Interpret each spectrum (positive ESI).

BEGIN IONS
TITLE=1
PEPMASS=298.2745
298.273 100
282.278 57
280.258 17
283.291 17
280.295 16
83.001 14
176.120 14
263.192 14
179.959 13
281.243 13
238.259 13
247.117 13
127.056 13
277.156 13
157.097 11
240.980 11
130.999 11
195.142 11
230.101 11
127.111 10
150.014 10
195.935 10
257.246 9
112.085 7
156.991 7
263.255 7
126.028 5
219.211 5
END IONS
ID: Tentative composition C18H36NO2+. Much of the strong signal is not assigned to this ion. It comes off at 6.8 min.

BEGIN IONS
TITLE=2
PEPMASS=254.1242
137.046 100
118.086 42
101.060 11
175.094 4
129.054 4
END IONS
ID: Tentative composition C10H16N5O3+. (p = 0.71). It comes off at 0.3 min.
Peak assignments: 101.060 = C5H9O2+; 118.086 = C5H12NO2+; 129.054 = C6H9O3+; 137.046 = C5H5N4O+

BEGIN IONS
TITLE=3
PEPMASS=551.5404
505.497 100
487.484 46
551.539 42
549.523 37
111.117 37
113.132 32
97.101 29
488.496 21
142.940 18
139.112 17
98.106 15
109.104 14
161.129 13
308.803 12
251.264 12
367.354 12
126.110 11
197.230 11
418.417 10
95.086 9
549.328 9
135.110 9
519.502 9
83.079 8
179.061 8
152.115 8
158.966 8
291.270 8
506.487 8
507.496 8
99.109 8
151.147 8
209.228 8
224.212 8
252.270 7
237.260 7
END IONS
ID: Low-mass fragments fit 161.129 C7H17N2O2+, 113.132 C8H17+, 111.117 C8H15+, 97.101 C7H13+, 95.086 C7H11+. It comes off at 13.7 min.

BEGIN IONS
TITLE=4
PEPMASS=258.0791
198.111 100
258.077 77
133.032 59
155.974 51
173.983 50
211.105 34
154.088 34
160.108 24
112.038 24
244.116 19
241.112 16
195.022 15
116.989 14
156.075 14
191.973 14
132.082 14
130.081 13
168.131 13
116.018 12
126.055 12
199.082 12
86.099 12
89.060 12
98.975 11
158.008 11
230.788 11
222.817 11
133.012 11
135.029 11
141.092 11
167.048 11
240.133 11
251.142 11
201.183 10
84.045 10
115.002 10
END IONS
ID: Low-mass fragments fit 126.055 C6H8NO2+, 115.002 C4H3O4+, 89.060 C4H9O2+. It comes off at 1.8 min.

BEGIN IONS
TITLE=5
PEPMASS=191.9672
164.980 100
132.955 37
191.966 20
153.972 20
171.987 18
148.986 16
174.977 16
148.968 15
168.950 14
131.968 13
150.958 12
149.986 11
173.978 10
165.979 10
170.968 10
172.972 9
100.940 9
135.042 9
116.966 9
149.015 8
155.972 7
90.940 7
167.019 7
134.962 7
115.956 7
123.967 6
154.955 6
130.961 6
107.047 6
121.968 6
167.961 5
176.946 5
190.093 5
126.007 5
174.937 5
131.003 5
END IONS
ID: Reads as inorganic or metal-containing ion. (p = 0.65). It comes off at 15.0 min.

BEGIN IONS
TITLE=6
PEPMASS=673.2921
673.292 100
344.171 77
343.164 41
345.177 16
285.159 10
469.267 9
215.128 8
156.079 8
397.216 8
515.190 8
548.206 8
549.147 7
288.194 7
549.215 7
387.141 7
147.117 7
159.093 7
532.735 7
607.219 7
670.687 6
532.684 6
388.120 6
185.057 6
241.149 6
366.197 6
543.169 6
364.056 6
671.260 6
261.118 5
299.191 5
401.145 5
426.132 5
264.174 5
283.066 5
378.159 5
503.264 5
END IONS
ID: Tentative formulas, best first: C29H45N4O14+ (72% of fragment height). Low-mass fragments fit 147.117 C11H15+. It comes off at 3.5 min.

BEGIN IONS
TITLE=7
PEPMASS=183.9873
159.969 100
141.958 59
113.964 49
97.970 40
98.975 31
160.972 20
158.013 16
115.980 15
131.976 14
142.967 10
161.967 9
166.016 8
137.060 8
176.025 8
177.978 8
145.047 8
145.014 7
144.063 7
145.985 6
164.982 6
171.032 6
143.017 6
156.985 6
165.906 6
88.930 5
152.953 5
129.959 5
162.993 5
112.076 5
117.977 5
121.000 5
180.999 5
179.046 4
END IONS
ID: Reads as inorganic or metal-containing ion. (p = 0.80). It comes off at 1.5 min.

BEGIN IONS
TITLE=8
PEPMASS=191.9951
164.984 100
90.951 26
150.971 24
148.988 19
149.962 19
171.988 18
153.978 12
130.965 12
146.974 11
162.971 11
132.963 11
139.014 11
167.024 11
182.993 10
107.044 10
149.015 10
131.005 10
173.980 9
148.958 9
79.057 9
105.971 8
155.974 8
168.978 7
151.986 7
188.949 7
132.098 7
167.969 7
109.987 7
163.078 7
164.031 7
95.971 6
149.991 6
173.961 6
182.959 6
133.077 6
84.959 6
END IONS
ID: Reads as inorganic or metal-containing ion. (p = 0.65). It comes off at 15.0 min.

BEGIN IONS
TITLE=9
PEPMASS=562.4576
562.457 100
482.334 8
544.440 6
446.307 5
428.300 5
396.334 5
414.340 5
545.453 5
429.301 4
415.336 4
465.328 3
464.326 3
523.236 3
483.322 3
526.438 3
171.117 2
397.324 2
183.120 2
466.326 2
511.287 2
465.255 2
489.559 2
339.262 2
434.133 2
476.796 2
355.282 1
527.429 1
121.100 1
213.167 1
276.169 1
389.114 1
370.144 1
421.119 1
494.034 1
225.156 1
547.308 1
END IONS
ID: Mass differences fit 2 H2O to 526.438. Low-mass fragments fit 171.117 C13H15+. It comes off at 5.1 min.

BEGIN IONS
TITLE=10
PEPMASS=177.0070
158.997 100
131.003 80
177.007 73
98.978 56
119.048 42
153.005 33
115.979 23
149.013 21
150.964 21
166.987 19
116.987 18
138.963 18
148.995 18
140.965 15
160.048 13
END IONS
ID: Mass differences fit H2O to 158.997, CO to 149.013. It comes off at 1.5 min.

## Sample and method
Organism: Mus musculus
Instrument: maXis
Preparation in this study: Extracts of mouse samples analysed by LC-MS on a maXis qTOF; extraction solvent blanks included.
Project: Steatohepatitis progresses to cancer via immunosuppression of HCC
Tags: HCC, NAFLD, NASH
